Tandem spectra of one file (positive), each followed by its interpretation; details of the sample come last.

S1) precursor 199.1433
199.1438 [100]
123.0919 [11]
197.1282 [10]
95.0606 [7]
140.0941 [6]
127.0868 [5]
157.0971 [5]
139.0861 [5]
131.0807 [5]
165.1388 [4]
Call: Tentative composition C10H19N2O2+. Estimated probability 0.76. Observed at 1.3 min.
Annotated peaks: m/z 95.0606 C5H7N2+; m/z 123.0919 C7H11N2+ (loss of C3H8O2); m/z 127.0868 C6H11N2O+ (loss of C4H8O); m/z 131.0807 C5H11N2O2+ (loss of C5H8); m/z 139.0861 C7H11N2O+ (loss of C3H8O); m/z 157.0971 C7H13N2O2+ (loss of C3H6); m/z 199.1438 C10H19N2O2+ (precursor)

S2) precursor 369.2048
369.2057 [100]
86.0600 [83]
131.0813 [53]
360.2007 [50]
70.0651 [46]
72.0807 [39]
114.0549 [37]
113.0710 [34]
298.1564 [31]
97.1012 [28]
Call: By mass alone: 131.0813 C5H11N2O2+, 114.0549 C5H8NO2+, 113.0710 C5H9N2O+, 97.1012 C7H13+, 86.0600 C4H8NO+, 72.0807 C4H10N+, 70.0651 C4H8N+. Possible markers: 70.0651 (proline immonium). Observed at 1.3 min.

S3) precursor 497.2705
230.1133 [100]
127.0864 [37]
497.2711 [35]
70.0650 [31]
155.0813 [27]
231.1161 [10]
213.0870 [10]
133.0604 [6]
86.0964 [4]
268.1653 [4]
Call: [M+H]+ of C22H36N6O7; a weak lead is CCC(C)C(NC(=O)C1CCCN1C(=O)CN)C(=O)N1CCCC1C(=O)NC(CC(N)=O)C(=O)O or something close to it. Estimated probability 0.52. Observed at 1.4 min.
Annotated peaks: m/z 70.0650 C4H8N+; m/z 127.0864 C6H11N2O+; m/z 133.0604 C4H9N2O3+; m/z 155.0813 C7H11N2O2+; m/z 213.0870 C9H13N2O4+; m/z 230.1133 C9H16N3O4+; m/z 497.2711 C22H37N6O7+ (precursor)
Structure candidates for C22H36N6O7 [M+H]+, most likely first: CCC(C)C(NC(=O)C1CCCN1C(=O)CN)C(=O)N1CCCC1C(=O)NC(CC(N)=O)C(=O)O (0.30); CC(C)CC(NC(=O)C1CCCN1C(=O)CN)C(=O)N1CCCC1C(=O)NC(CC(N)=O)C(=O)O (in silico) (0.10); none of these (0.60)

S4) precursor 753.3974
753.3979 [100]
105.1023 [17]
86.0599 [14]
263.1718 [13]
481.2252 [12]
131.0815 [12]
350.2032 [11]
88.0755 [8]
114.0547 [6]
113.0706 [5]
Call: By mass alone: 131.0815 C5H11N2O2+, 114.0547 C5H8NO2+, 113.0706 C5H9N2O+, 105.1023 C4H13N2O+, 88.0755 C4H10NO+, 86.0599 C4H8NO+. Observed at 1.4 min.

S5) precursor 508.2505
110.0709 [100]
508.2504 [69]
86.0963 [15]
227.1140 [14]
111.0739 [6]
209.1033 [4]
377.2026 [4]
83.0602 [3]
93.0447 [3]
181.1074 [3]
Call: C22H34N7O7+; most likely C22H33N7O7 as [M+H]+. No structure assigned. Likely class: Polypeptides. A better scan would help confirm this. Estimated probability 0.90. Observed at 1.4 min.
Annotated peaks: m/z 86.0963 C5H12N+; m/z 110.0709 C5H8N3+; m/z 227.1140 C9H15N4O3+; m/z 508.2504 C22H34N7O7+ (precursor)
Structure candidates for C22H33N7O7 [M+H]+, most likely first: CCC(C)C(NC(=O)CNC(=O)C1CCC(=O)N1)C(=O)NC(Cc1cnc[nH]1)C(=O)NC(C)C(=O)O (in silico) (0.17); none of these (0.83)

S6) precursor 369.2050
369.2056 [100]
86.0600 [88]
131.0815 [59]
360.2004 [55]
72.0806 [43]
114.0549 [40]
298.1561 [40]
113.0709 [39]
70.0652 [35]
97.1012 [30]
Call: By mass alone: 131.0815 C5H11N2O2+, 114.0549 C5H8NO2+, 113.0709 C5H9N2O+, 97.1012 C7H13+, 86.0600 C4H8NO+, 72.0806 C4H10N+, 70.0652 C4H8N+. Possible markers: 70.0652 (proline immonium). Observed at 1.4 min.

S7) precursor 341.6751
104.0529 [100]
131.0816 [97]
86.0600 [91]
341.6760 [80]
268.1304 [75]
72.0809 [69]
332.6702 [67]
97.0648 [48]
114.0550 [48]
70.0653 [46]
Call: By mass alone: 131.0816 C5H11N2O2+, 114.0550 C5H8NO2+, 86.0600 C4H8NO+, 72.0809 C4H10N+, 70.0653 C4H8N+. Possible markers: 70.0653 (proline immonium). Observed at 1.4 min.

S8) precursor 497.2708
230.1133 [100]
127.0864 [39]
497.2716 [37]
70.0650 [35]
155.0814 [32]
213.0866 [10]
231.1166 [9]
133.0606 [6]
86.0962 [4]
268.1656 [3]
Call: [M+H]+ of C22H36N6O7; a weak lead is CCC(C)C(NC(=O)C1CCCN1C(=O)CN)C(=O)N1CCCC1C(=O)NC(CC(N)=O)C(=O)O or something close to it. Estimated probability 0.52. Observed at 1.4 min.
Annotated peaks: m/z 70.0650 C4H8N+; m/z 86.0962 C5H12N+; m/z 127.0864 C6H11N2O+; m/z 133.0606 C4H9N2O3+; m/z 155.0814 C7H11N2O2+; m/z 213.0866 C9H13N2O4+; m/z 230.1133 C9H16N3O4+; m/z 497.2716 C22H37N6O7+ (precursor)
Structure candidates for C22H36N6O7 [M+H]+, most likely first: CCC(C)C(NC(=O)C1CCCN1C(=O)CN)C(=O)N1CCCC1C(=O)NC(CC(N)=O)C(=O)O (0.20); CC(C)CC(NC(=O)C1CCCN1C(=O)CN)C(=O)N1CCCC1C(=O)NC(CC(N)=O)C(=O)O (in silico) (0.06); none of these (0.74)

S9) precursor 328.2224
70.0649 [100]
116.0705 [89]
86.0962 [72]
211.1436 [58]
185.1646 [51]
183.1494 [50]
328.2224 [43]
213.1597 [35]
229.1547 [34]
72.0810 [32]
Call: [M+H]+ of C16H29N3O4; a weak lead is Leu-Val-Pro, CC(C)CC(N)C(=O)NC(C(=O)N1CCCC1C(=O)O)C(C)C or something close to it. Estimated probability 0.51. Observed at 1.4 min.
Annotated peaks: m/z 70.0649 C4H8N+; m/z 72.0810 C4H10N+; m/z 86.0962 C5H12N+; m/z 116.0705 C5H10NO2+; m/z 183.1494 C10H19N2O+; m/z 185.1646 C10H21N2O+; m/z 211.1436 C11H19N2O2+; m/z 213.1597 C11H21N2O2+; m/z 229.1547 C11H21N2O3+ (loss of C5H9NO); m/z 328.2224 C16H30N3O4+ (precursor)
Structure candidates for C16H29N3O4 [M+H]+, most likely first: Ile-Val-Pro, CCC(C)C(N)C(=O)NC(C(=O)N1CCCC1C(=O)O)C(C)C (0.14); Leu-Val-Pro, CC(C)CC(N)C(=O)NC(C(=O)N1CCCC1C(=O)O)C(C)C (0.06); Val-Ile-Pro, CCC(C)C(NC(=O)C(N)C(C)C)C(=O)N1CCCC1C(=O)O (0.06); none of these (0.74)

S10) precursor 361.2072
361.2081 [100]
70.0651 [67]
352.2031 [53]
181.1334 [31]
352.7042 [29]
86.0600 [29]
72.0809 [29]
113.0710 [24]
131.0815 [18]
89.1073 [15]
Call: Tentative composition C15H29N4O6+. The call may need more than this one scan. Estimated probability 0.61. Observed at 1.4 min.
Annotated peaks: m/z 70.0651 C4H8N+; m/z 72.0809 C4H10N+; m/z 86.0600 C4H8NO+; m/z 89.1073 C4H13N2+; m/z 113.0710 C5H9N2O+; m/z 131.0815 C5H11N2O2+; m/z 181.1334 C10H17N2O+; m/z 361.2081 C15H29N4O6+ (precursor)

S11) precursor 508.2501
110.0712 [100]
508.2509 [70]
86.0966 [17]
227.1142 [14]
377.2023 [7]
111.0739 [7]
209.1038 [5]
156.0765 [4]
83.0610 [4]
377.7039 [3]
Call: C22H34N7O7+; most likely C22H33N7O7 as [M+H]+. No structure assigned. A better scan would help confirm this. Estimated probability 0.90. Observed at 1.4 min.
Annotated peaks: m/z 86.0966 C5H12N+; m/z 110.0712 C5H8N3+; m/z 209.1038 C9H13N4O2+; m/z 227.1142 C9H15N4O3+; m/z 377.2023 C15H29N4O7+; m/z 508.2509 C22H34N7O7+ (precursor)
Structure candidates for C22H33N7O7 [M+H]+, most likely first: CCC(C)C(NC(=O)CNC(=O)C1CCC(=O)N1)C(=O)NC(Cc1cnc[nH]1)C(=O)NC(C)C(=O)O (in silico) (0.17); none of these (0.83)

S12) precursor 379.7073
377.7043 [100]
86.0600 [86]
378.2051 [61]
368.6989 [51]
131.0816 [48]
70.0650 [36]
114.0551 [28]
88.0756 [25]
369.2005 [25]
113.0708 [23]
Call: By mass alone: 131.0816 C5H11N2O2+, 114.0551 C5H8NO2+, 113.0708 C5H9N2O+, 88.0756 C4H10NO+, 86.0600 C4H8NO+, 70.0650 C4H8N+. Possible markers: 70.0650 (proline immonium). Observed at 1.4 min.

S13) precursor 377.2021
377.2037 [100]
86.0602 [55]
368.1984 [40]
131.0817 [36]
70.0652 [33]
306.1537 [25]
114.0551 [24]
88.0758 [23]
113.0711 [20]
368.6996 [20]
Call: By mass alone: 114.0551 C5H8NO2+, 113.0711 C5H9N2O+, 88.0758 C4H10NO+, 86.0602 C4H8NO+, 70.0652 C4H8N+. Possible markers: 70.0652 (proline immonium). Observed at 1.4 min.

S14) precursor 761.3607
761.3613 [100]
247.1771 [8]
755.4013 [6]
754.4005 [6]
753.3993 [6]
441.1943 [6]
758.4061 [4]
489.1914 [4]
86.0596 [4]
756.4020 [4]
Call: Tentative composition C29H54N8NaO14+. This ion alone may not settle the call. Estimated probability 0.55. Observed at 1.4 min.
Annotated peaks: m/z 86.0596 C4H8NO+; m/z 761.3613 C29H54N8NaO14+ (precursor)

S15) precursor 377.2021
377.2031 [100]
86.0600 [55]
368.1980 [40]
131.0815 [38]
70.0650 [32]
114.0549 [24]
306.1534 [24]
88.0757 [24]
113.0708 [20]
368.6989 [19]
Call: By mass alone: 131.0815 C5H11N2O2+, 114.0549 C5H8NO2+, 113.0708 C5H9N2O+, 88.0757 C4H10NO+, 86.0600 C4H8NO+, 70.0650 C4H8N+. Possible markers: 70.0650 (proline immonium). Observed at 1.5 min.

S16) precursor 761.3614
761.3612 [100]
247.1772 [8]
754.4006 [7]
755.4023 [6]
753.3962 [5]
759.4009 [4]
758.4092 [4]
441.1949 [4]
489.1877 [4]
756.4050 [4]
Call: Tentative composition C29H54N8NaO14+. This ion alone may not settle the call. Estimated probability 0.50. Observed at 1.5 min.

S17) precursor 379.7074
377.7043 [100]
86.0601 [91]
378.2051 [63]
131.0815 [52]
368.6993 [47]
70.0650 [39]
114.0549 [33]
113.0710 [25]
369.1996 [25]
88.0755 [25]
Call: By mass alone: 131.0815 C5H11N2O2+, 114.0549 C5H8NO2+, 113.0710 C5H9N2O+, 88.0755 C4H10NO+, 86.0601 C4H8NO+, 70.0650 C4H8N+. Possible markers: 70.0650 (proline immonium). Observed at 1.5 min.

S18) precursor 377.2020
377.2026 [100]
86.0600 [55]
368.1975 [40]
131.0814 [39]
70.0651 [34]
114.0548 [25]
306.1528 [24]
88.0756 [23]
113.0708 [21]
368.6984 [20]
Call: By mass alone: 131.0814 C5H11N2O2+, 114.0548 C5H8NO2+, 113.0708 C5H9N2O+, 88.0756 C4H10NO+, 86.0600 C4H8NO+, 70.0651 C4H8N+. Possible markers: 70.0651 (proline immonium). Observed at 1.5 min.

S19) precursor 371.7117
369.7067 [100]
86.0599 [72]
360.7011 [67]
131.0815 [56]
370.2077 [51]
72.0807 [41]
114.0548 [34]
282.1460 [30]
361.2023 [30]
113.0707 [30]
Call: By mass alone: 131.0815 C5H11N2O2+, 114.0548 C5H8NO2+, 113.0707 C5H9N2O+, 86.0599 C4H8NO+, 72.0807 C4H10N+. Observed at 1.5 min.

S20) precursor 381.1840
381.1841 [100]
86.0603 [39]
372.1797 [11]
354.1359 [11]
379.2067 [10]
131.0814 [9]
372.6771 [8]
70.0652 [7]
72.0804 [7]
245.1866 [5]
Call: By mass alone: 131.0814 C5H11N2O2+, 86.0603 C4H8NO+, 72.0804 C4H10N+, 70.0652 C4H8N+. Possible markers: 70.0652 (proline immonium). Formula candidates: C19H29N2O4S+ (45% of fragment height). Observed at 1.5 min.

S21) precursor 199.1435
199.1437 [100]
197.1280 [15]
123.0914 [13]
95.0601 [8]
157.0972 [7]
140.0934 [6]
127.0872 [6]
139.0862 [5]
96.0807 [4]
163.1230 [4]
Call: C10H19N2O2+; most likely C10H18N2O2 as [M+H]+. No structure assigned. Estimated probability 0.86. Observed at 1.5 min.
Annotated peaks: m/z 95.0601 C5H7N2+; m/z 96.0807 C6H10N+; m/z 123.0914 C7H11N2+ (loss of C3H8O2); m/z 127.0872 C6H11N2O+ (loss of C4H8O); m/z 139.0862 C7H11N2O+ (loss of C3H8O); m/z 157.0972 C7H13N2O2+ (loss of C3H6); m/z 163.1230 C10H15N2+ (loss of 2 H2O); m/z 199.1437 C10H19N2O2+ (precursor)
Structure candidates for C10H18N2O2 [M+H]+, most likely first: Cc1c(C(C)C)n(O)c(C(C)C)[n+]1[O-] (0.07); CC1CC(=NO)C(C(C)C)CC1=NO (0.04); none of these (0.89)

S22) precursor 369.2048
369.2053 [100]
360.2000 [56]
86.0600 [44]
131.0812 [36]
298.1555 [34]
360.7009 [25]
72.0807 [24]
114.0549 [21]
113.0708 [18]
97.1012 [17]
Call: By mass alone: 131.0812 C5H11N2O2+, 114.0549 C5H8NO2+, 113.0708 C5H9N2O+, 97.1012 C7H13+, 86.0600 C4H8NO+, 72.0807 C4H10N+. Observed at 1.6 min.

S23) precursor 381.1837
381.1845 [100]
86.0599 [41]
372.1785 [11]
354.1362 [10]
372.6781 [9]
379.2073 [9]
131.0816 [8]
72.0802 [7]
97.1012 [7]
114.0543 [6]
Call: By mass alone: 131.0816 C5H11N2O2+, 114.0543 C5H8NO2+, 97.1012 C7H13+, 86.0599 C4H8NO+, 72.0802 C4H10N+. Observed at 1.6 min.

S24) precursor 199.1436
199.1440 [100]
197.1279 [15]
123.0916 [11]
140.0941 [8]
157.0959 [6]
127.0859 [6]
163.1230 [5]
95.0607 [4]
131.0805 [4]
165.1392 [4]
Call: C10H19N2O2+; most likely C10H18N2O2 as [M+H]+. No structure assigned. Estimated probability 0.85. Observed at 1.6 min.
Annotated peaks: m/z 95.0607 C5H7N2+; m/z 123.0916 C7H11N2+ (loss of C3H8O2); m/z 127.0859 C6H11N2O+ (loss of C4H8O); m/z 131.0805 C5H11N2O2+ (loss of C5H8); m/z 163.1230 C10H15N2+ (loss of 2 H2O); m/z 199.1440 C10H19N2O2+ (precursor)
Structure candidates for C10H18N2O2 [M+H]+, most likely first: Cc1c(C(C)C)n(O)c(C(C)C)[n+]1[O-] (0.07); CC1CC(=NO)C(C(C)C)CC1=NO (0.04); none of these (0.89)

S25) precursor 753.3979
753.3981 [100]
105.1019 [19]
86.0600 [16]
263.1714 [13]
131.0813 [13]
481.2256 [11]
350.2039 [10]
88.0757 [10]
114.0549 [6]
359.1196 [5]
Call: By mass alone: 131.0813 C5H11N2O2+, 114.0549 C5H8NO2+, 105.1019 C4H13N2O+, 88.0757 C4H10NO+, 86.0600 C4H8NO+. Observed at 1.6 min.

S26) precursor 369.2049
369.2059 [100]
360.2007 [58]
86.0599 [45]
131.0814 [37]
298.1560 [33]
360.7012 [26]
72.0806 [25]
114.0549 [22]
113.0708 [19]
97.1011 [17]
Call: By mass alone: 131.0814 C5H11N2O2+, 114.0549 C5H8NO2+, 113.0708 C5H9N2O+, 97.1011 C7H13+, 86.0599 C4H8NO+, 72.0806 C4H10N+. Observed at 1.6 min.

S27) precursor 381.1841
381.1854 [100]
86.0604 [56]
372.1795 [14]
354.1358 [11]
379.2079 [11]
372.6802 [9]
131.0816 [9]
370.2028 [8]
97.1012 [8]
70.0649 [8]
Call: By mass alone: 131.0816 C5H11N2O2+, 97.1012 C7H13+, 86.0604 C4H8NO+, 70.0649 C4H8N+. Observed at 1.6 min.

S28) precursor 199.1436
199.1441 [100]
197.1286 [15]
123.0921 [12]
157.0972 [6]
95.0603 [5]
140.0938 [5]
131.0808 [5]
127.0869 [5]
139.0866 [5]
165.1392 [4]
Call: C10H19N2O2+; most likely C10H18N2O2 as [M+H]+. No structure assigned. Estimated probability 0.84. Observed at 1.6 min.
Annotated peaks: m/z 95.0603 C5H7N2+; m/z 123.0921 C7H11N2+ (loss of C3H8O2); m/z 127.0869 C6H11N2O+ (loss of C4H8O); m/z 131.0808 C5H11N2O2+ (loss of C5H8); m/z 139.0866 C7H11N2O+ (loss of C3H8O); m/z 157.0972 C7H13N2O2+ (loss of C3H6); m/z 199.1441 C10H19N2O2+ (precursor)
Structure candidates for C10H18N2O2 [M+H]+, most likely first: Cc1c(C(C)C)n(O)c(C(C)C)[n+]1[O-] (0.07); CC1CC(=NO)C(C(C)C)CC1=NO (0.04); none of these (0.89)

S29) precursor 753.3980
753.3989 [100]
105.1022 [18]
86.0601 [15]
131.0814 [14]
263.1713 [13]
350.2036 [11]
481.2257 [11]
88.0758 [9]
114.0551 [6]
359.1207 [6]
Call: By mass alone: 131.0814 C5H11N2O2+, 114.0551 C5H8NO2+, 105.1022 C4H13N2O+, 88.0758 C4H10NO+, 86.0601 C4H8NO+. Observed at 1.6 min.

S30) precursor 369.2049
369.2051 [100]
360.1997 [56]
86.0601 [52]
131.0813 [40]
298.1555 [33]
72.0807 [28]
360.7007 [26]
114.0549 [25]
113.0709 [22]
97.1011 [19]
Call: By mass alone: 131.0813 C5H11N2O2+, 114.0549 C5H8NO2+, 113.0709 C5H9N2O+, 97.1011 C7H13+, 86.0601 C4H8NO+, 72.0807 C4H10N+. Observed at 1.6 min.

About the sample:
Species: Burkholderia cenocepacia
Acquired on: impact II
Preparation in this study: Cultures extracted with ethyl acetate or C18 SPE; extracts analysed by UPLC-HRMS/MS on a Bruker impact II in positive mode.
Medium: M9 minimal medium
Method: positive mode, impact II
Extract: C18 SPE
Strain: K56-2
Genotype: wild type
Project: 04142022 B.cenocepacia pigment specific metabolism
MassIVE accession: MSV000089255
